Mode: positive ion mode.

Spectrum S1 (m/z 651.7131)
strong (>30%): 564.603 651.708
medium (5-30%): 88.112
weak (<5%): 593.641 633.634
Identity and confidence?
Reads as inorganic or metal-containing ion. This scan alone may not settle the call. Estimated probability 0.71. Elutes at 557 s.

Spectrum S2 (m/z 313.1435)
strong (>30%): 91.055 [C7H7+] 149.023 [C8H5O3+] 313.143 [precursor]
medium (5-30%): 81.069 [C6H9+] 205.089 239.071 [C15H11O3+ loss of C4H10O] 296.192
weak (<5%): 65.040 83.090 121.026
Annotation?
Likely Benzyl butyl phthalate, CCCCOC(=O)c1ccccc1C(=O)OCc1ccccc1 or a close isomer (C19H20O4, [M+H]+). Estimated probability 0.72. Elutes at 526 s.
Possible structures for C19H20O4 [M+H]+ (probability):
  0.72 Benzyl butyl phthalate, CCCCOC(=O)c1ccccc1C(=O)OCc1ccccc1
  0.28 none of these

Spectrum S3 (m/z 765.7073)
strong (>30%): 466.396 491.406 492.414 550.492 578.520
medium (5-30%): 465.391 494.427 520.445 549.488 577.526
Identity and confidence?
Ion formula C47H93N2O5+; adduct and structure open. This ion alone may not settle the call. Elutes at 578 s.

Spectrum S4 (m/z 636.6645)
strong (>30%): 636.665 [precursor]
medium (5-30%): 268.300 [C18H38N+] 368.389 [C24H50NO+] 618.654 [C42H84NO+ loss of H2O]
weak (<5%): 286.311 [C18H40NO+] 549.580 619.636 634.637
Annotation?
[M+H]+ of C42H85NO2; a weak lead is N-[(2S,3R)-3-hydroxyoctadecan-2-yl]tetracosanamide, CCCCCCCCCCCCCCCCCCCCCCCC(=O)NC(C)C(O)CCCCCCCCCCCCCCC or something close to it. Estimated probability 0.53. Elutes at 560 s.
Possible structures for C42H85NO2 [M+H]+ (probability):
  0.53 N-[(2S,3R)-3-hydroxyoctadecan-2-yl]tetracosanamide, CCCCCCCCCCCCCCCCCCCCCCCC(=O)NC(C)C(O)CCCCCCCCCCCCCCC
  0.05 N-(1-hydroxyoctadecan-2-yl)tetracosanamide, CCCCCCCCCCCCCCCCCCCCCCCC(=O)NC(CO)CCCCCCCCCCCCCCCC
  0.42 none of these

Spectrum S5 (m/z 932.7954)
strong (>30%): 874.714 [C53H96NO8+ loss of C4H10]
medium (5-30%): 184.072 873.710
Annotation?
Best ion formula, uncertain: C57H106NO8+. This scan alone may not settle the call. Estimated probability 0.51. Elutes at 530 s.

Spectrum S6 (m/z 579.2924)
strong (>30%): 301.141 [C16H22NaO4+]
medium (5-30%): 579.292 [precursor]
What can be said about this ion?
Ion formula C32H44NaO8+; adduct and structure open. This scan alone may not settle the call. Estimated probability 0.94. Elutes at 555 s.

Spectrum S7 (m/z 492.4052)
strong (>30%): 102.128 [C6H16N+] 492.402 [precursor]
medium (5-30%): 321.211
weak (<5%): 60.083 397.058 398.426 457.286 475.286 475.295
Which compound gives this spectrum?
Best ion formula, uncertain: C30H54NO4+. This scan alone may not settle the call. Estimated probability 0.72. Elutes at 544 s.

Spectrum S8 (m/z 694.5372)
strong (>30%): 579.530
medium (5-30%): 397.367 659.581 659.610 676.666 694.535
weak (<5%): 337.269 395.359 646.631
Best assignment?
Best ion formula, uncertain: C37H77NO8P+. This ion alone may not settle the call. Elutes at 545 s.

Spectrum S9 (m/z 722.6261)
strong (>30%): 423.347 [C26H47O4+] 603.530 722.626 [precursor]
medium (5-30%): 421.332 [C26H45O4+] 425.358
weak (<5%): 59.064 549.482 607.553 663.453 705.496
What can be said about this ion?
Ion C44H84NO6+, likely [M+NH4]+ of C44H80O6; structure open. This scan alone may not settle the call. Estimated probability 0.85. Elutes at 547 s.

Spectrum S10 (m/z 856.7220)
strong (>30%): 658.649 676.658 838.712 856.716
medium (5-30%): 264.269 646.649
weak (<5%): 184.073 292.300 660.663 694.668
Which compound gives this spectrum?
Losses from the precursor: H2O to 838.712, C6H12O6 to 676.658. Elutes at 522 s.

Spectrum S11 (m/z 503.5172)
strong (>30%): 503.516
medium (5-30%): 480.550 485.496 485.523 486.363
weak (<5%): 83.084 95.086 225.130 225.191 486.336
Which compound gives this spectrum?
Best ion formula, uncertain: C35H67O+. This scan alone may not settle the call. Elutes at 577 s.

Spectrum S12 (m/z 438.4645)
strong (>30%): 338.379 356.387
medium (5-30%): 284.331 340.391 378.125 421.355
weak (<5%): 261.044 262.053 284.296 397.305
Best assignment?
Tentative formulas, best first: C29H60NO+ (50% of fragment height). Top candidate: [M+H]+ of C29H59NO. Under C29H60NO+: assigned ions: 356.387 C23H50NO+, 338.379 C23H48N+, 284.331 C19H42N+, 284.296 C18H38NO+. Elutes at 559 s.

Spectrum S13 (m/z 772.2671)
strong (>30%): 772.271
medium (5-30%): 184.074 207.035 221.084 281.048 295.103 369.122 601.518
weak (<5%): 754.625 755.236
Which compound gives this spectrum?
Reads as siloxane background ion. Estimated probability 0.95. Elutes at 542 s.

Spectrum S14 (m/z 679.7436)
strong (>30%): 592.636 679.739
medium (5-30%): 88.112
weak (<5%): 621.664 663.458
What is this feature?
Fragments with one fitting formula: 88.112 C5H14N+. Tentative formulas, best first: C45H95N2O+ (78% of fragment height). Elutes at 580 s.

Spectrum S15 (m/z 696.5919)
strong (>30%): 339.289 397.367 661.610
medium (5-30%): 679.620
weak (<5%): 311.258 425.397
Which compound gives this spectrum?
Best ion formula, uncertain: C45H78NO4+. This scan alone may not settle the call. Elutes at 557 s.

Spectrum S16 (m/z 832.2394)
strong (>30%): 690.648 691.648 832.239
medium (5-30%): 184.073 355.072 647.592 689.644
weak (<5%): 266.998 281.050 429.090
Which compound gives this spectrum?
Reads as siloxane background ion. This scan alone may not settle the call. Estimated probability 0.93. Elutes at 543 s.

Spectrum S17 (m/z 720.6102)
strong (>30%): 601.517 [C39H69O4+] 605.549 [C39H73O4+] 720.609 [precursor]
medium (5-30%): 184.069 421.328 423.341 423.363 579.531 703.542
weak (<5%): 703.595
Which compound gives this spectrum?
Ion C44H82NO6+, likely [M+NH4]+ of C44H78O6; structure open. Likely class: Glycerolipids. This scan alone may not settle the call. Estimated probability 0.89. Elutes at 529 s.

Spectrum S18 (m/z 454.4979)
strong (>30%): 454.498 [precursor]
medium (5-30%): 282.315 [C19H40N+] 284.330 [C19H42N+] 300.327 [C19H42NO+]
weak (<5%): 283.323 410.471 [C28H60N+ loss of C2H4O] 413.263
Identity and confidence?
Ion C30H64NO+, likely [M]+ of C30H64NO; structure open. Estimated probability 0.78. Elutes at 577 s.

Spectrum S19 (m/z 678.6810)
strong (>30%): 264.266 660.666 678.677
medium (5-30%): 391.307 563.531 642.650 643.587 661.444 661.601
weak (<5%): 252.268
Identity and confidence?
Reads as inorganic or metal-containing ion. This scan alone may not settle the call. Estimated probability 0.61. Elutes at 529 s.

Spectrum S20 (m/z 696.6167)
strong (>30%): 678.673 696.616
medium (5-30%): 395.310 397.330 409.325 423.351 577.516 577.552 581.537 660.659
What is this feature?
Best ion formula, uncertain: C42H82NO6+. This scan alone may not settle the call. Elutes at 545 s.

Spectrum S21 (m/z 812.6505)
strong (>30%): 794.687 812.658 [precursor]
medium (5-30%): 264.269 [C18H34N+] 390.276 [C20H41NO4P+] 392.292 421.368 [C27H49O3+] 423.384 [C27H51O3+] 614.621 [C42H80NO+] 632.631 [C42H82NO2+] 671.633 [C45H83O3+]
What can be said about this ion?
Ion formula C47H91NO7P+; adduct and structure open. Likely class: Glycerophospholipids. Estimated probability 0.93. Elutes at 522 s.

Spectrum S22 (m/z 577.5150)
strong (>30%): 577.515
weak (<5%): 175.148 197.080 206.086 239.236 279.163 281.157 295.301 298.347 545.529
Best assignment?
Tentative formulas, best first: C32H69N2O6+ (75% of fragment height). Elutes at 565 s.

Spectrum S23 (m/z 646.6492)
strong (>30%): 264.268 [C18H34N+]
medium (5-30%): 252.267 278.283 [C19H36N+] 282.279 [C18H36NO+] 361.272 368.419 628.632 628.665
weak (<5%): 280.302 629.546
Best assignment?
Ion formula C43H84NO2+; adduct and structure open. Likely class: Sphingolipids. This scan alone may not settle the call. Estimated probability 0.97. Elutes at 516 s.

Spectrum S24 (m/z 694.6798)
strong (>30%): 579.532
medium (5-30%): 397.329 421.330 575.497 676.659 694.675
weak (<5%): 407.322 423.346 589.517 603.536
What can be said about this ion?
Reads as inorganic or metal-containing ion. This scan alone may not settle the call. Estimated probability 0.78. Elutes at 525 s.

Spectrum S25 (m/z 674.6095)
strong (>30%): 389.306 [C25H41O3+]
medium (5-30%): 268.298 [C18H38N+] 657.588
weak (<5%): 536.583 639.560
What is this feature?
Ion C43H80NO4+, likely [M+NH4]+ of C43H76O4; structure open. Likely class: Glycerolipids. Estimated probability 0.97. Elutes at 528 s.

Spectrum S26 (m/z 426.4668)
strong (>30%): 272.295 [C17H38NO+] 300.327 [C19H42NO+] 356.389 [C23H50NO+ loss of C5H10] 426.467 [precursor]
medium (5-30%): 338.378 [C23H48N+ loss of C5H12O]
weak (<5%): 254.283 282.315
Which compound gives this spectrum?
Ion C28H60NO+, likely [M+H]+ of C28H59NO; structure open. Estimated probability 0.72. Elutes at 577 s.

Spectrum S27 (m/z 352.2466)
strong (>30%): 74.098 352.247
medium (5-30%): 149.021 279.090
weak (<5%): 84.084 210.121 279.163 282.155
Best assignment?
Ion formula C20H34NO4+; adduct and structure open. This scan alone may not settle the call. Elutes at 564 s.

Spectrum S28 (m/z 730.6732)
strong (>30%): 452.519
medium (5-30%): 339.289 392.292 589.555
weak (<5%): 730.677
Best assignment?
Tentative formulas, best first: C47H88NO4+ (87% of fragment height). Elutes at 540 s.

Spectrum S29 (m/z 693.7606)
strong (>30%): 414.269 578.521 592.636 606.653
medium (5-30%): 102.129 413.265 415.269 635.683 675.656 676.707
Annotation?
Reads as inorganic or metal-containing ion. This scan alone may not settle the call. Estimated probability 0.65. Elutes at 580 s.

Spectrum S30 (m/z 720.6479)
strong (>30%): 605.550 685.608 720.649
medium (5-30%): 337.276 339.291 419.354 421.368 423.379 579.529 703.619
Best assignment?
Ion formula C45H86NO5+; adduct and structure open. This scan alone may not settle the call. Elutes at 542 s.

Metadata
Sample origin: Mus musculus
Strain: C57BL/6
Treatment: high-fat diet plus streptozotocin
Time: 24 weeks of age
Material: dorsal root ganglia
Data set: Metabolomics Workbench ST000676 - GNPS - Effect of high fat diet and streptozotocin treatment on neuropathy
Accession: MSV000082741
